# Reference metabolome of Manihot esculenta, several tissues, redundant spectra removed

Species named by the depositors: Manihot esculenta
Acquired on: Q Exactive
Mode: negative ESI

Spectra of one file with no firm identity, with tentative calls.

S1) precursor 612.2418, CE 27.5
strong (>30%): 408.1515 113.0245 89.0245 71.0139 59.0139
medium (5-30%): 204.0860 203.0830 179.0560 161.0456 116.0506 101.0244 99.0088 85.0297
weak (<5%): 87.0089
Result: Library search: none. No confident formula. Low-mass fragments fit 89.0245 C3H5O3-, 71.0139 C3H3O2-, 59.0139 C2H3O2-.

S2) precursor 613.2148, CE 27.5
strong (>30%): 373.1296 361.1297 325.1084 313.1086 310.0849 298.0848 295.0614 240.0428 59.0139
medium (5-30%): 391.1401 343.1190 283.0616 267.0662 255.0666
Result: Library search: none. Ranked ion formulas (unconfirmed): C32H32F3N2O7- 0.66; C28H37O15- 0.32. If right, neutral C32H33F3N2O7, [M-H]-. Under C32H32F3N2O7-: main product ions: 373.1296 C20H21O7-, 361.1297 C19H21O7-.

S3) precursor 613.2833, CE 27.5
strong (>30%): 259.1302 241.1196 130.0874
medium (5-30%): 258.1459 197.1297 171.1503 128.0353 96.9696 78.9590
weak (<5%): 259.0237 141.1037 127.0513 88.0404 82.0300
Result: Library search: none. No confident formula. Low-mass fragments fit 171.1503 C9H19N2O-, 130.0874 C6H12NO2-, 128.0353 C5H6NO3-.
